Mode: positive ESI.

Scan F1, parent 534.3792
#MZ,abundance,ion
534.3793,100,precursor
516.3687,23,C31H50NO5+
498.3580,5,C31H48NO4+
435.2929,2,
282.2054,3,
264.1953,3,C16H26NO2+
208.1699,10,C13H22NO+
190.1593,2,C13H20N+
186.1118,2,C9H16NO3+
173.1329,3,C13H17+
133.1016,3,C10H13+
121.1016,2,C9H13+
113.0961,3,C7H13O+
112.0758,7,C6H10NO+
107.0858,3,C8H11+
105.0699,2,C8H9+
95.0856,4,C7H11+
93.0700,2,C7H9+
Result: Ion C31H52NO6+, likely [M+H]+ of C31H51NO6; structure open. RT = 10.1 min

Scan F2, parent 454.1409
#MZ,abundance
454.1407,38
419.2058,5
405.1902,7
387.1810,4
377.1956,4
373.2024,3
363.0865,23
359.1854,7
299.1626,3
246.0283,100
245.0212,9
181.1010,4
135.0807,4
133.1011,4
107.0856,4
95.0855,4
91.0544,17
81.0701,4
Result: Fragments with one fitting formula: 91.0544 C7H7+. Commonly read as 91.0544 (benzyl or tropylium), though other structures fit. Formula candidates: C21H25N3NaO5S+, score 0.16. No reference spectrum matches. RT = 8.8 min

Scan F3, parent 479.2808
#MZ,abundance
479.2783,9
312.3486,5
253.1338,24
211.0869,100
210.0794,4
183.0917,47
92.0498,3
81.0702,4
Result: Formula candidates: C31H35N4O+, score 0.34. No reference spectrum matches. RT = 10.7 min

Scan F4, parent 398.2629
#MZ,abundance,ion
398.2663,18,precursor
309.2794,22,
297.2792,91,
269.1111,100,C16H17N2S+
231.1862,20,C15H23N2+
227.0634,6,C13H11N2S+
172.1158,13,C9H18NS+
171.1381,5,
166.0688,59,C9H12NS+
124.0217,3,
119.0605,5,C7H7N2+
116.0532,9,C5H10NS+
95.0857,4,C7H11+
81.0703,3,
Result: Best ion formula, uncertain: C24H36N3S+. RT = 10.3 min

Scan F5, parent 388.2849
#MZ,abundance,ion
371.2221,12,
353.2115,10,
343.2271,7,C22H31O3+
335.2002,5,
325.2168,100,C22H29O2+
296.3324,18,
283.2633,9,C18H35O2+
215.1435,15,C15H19O+
197.1323,8,C15H17+
132.1017,9,C6H14NO2+
123.0805,6,C8H11O+
121.1012,5,C9H13+
119.0855,7,C9H11+
111.0806,5,C7H11O+
109.1012,9,C8H13+
95.0855,7,C7H11+
91.0544,29,C7H7+
81.0701,5,C6H9+
Result: Best ion formula, uncertain: C24H38NO3+. RT = 10.1 min

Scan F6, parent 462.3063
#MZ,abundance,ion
299.2223,33,C17H31O4+
233.1747,14,C12H25O4+
187.0967,100,C9H15O4+
175.1332,29,C9H19O3+
157.1221,13,C9H17O2+
129.0546,14,C6H9O3+
117.0911,46,C6H13O2+
115.0755,27,C6H11O2+
111.0443,20,C6H7O2+
109.1012,6,C8H13+
108.0858,17,
101.0962,7,C6H13O+
101.0600,14,C5H9O2+
99.0806,18,C6H11O+
97.0648,8,C6H9O+
87.0443,57,C4H7O2+
81.0702,6,C6H9+
79.0651,7,
Result: Ion C23H44NO8+, likely [M+NH4]+ of C23H40O8; structure open. RT = 10.4 min

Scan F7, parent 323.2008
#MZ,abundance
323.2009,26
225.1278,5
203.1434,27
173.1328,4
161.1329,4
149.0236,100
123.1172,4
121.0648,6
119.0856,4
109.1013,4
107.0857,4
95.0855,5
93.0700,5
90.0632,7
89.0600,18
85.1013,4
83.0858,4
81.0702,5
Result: Best ion formula, uncertain: C22H27O2+. This scan alone may not settle the call. Much of the strong signal is not assigned to this ion. RT = 10.5 min

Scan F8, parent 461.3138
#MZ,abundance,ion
443.3033,3,
184.0735,100,C5H15NO4P+
124.9999,3,
107.0858,3,
86.0966,11,C5H12N+
Result: Probably SM 18:1;O2, C23H47N2O6P, as [M+H-H2O]+. RT = 8.0 min

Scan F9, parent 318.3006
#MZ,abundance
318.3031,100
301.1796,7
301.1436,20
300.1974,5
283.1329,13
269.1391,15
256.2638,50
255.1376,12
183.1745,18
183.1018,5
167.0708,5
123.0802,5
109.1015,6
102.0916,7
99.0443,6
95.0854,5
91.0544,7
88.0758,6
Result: Fragments with one fitting formula: 109.1015 C8H13+, 102.0916 C5H12NO+, 99.0443 C5H7O2+, 95.0854 C7H11+, 91.0544 C7H7+, 88.0758 C4H10NO+. Formula: undetermined. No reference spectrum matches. RT = 8.3 min

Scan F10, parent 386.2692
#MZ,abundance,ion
341.3165,4,
313.3217,8,
311.2950,58,
212.1651,6,C12H22NO2+
120.1020,10,C5H14NO2+
102.0915,100,C5H12NO+
Result: Best ion formula, uncertain: C24H36NO3+. Another ion of the same compound would help confirm this. RT = 10.5 min

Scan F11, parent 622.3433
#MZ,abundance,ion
527.0749,21,
491.0988,40,
473.0876,20,
387.1996,28,
259.1546,17,C13H23O5+
209.0811,42,C11H13O4+
201.1122,100,C10H17O4+
187.0968,20,C9H15O4+
153.0548,58,C8H9O3+
129.0547,31,C6H9O3+
123.0441,25,C7H7O2+
115.0120,17,
113.0153,45,
111.0442,90,C6H7O2+
107.0493,16,C7H7O+
95.0495,24,C6H7O+
83.0494,16,C5H7O+
81.0337,18,C5H5O+
Result: Best ion formula, uncertain: C29H52NO13+. RT = 9.6 min

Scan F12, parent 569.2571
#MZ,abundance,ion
569.2572,100,precursor
423.2003,17,C20H32NaO8+
409.1842,2,C19H30NaO8+
383.1682,38,C17H28NaO8+
369.1530,4,C16H26NaO8+
321.1679,1,
187.0967,2,C9H15O4+
129.0544,2,C6H9O3+
123.0805,2,C8H11O+
121.1012,1,
119.0857,2,C9H11+
111.0446,6,C6H7O2+
109.1014,1,
91.8926,2,
Result: Ion C26H42NaO12+, likely [M+Na]+ of C26H42O12; structure open. RT = 9.4 min

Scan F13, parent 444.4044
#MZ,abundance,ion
444.4055,33,precursor
311.2949,100,C20H39O2+
158.9644,4,
90.9768,16,
Result: Best ion formula, uncertain: C26H54NO4+. RT = 13.0 min

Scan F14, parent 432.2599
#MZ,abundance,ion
415.2107,100,
397.2411,54,
397.2011,80,
369.2069,60,
255.1372,98,
236.1497,67,C10H22NO5+
161.0963,52,C11H13O+
159.1173,64,C12H15+
157.1011,64,C12H13+
147.1170,53,C11H15+
145.1020,86,C11H13+
135.0804,67,C9H11O+
133.1016,61,C10H13+
131.0856,57,C10H11+
123.0805,50,C8H11O+
119.0857,70,C9H11+
109.1013,53,C8H13+
95.0856,89,C7H11+
Result: Best ion formula, uncertain: C21H38NO8+. The call may need more than this one scan. RT = 9.3 min

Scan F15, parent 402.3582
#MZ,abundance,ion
402.3566,43,precursor
367.2303,4,
297.2791,7,C19H37O2+
283.2635,100,C18H35O2+
146.1177,17,C7H16NO2+
132.1021,11,C6H14NO2+
114.0915,5,C6H12NO+
95.0857,3,
Result: Ion C23H48NO4+, likely [M+H]+ of C23H47NO4; structure open. RT = 10.2 min.
Chance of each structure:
12-(oxan-2-yloxy)octadecanoic acid, CCCCCCC(CCCCCCCCCCC(=O)O)OC1CCCCO1 as [M+NH4]+, p=0.08
CCCCCCCCCCCCCCCC(=O)OCCN(C)CCOCCO as [M+H]+ (in silico), p=0.05
2-hexadecanoyloxyethyl-bis(2-hydroxyethyl)-methylazanium, CCCCCCCCCCCCCCCC(=O)OCC[N+](C)(CCO)CCO as [M]+, p=0.04
2-(2-prop-2-enoxyethoxy)ethyl hexadecanoate, C=CCOCCOCCOC(=O)CCCCCCCCCCCCCCC as [M+NH4]+, p=0.03
not listed, p=0.80

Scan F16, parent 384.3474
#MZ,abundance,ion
384.3477,40,precursor
309.2791,10,C20H37O2+
283.2635,100,C18H35O2+
237.1124,4,
102.0915,33,C5H12NO+
95.0859,4,
Result: Best ion formula, uncertain: C23H46NO3+. RT = 10.2 min.
Chance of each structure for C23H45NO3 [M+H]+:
2-[2-hydroxyethyl(methyl)amino]ethyl (Z)-octadec-9-enoate, CCCCCCCCC=CCCCCCCCC(=O)OCCN(C)CCO, p=0.10
Serinolamide A, CCCCCCCCCCCCCC=CCCC(=O)N(C)C(CO)COC, p=0.03
not listed, p=0.87

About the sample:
Source given for the study: Ocean Environmental Samples
MS platform: Q Exactive
Method: Q Exactive LC-MS
Study: 220420 PlumesBlooms EnvMetabOrbi
Accession: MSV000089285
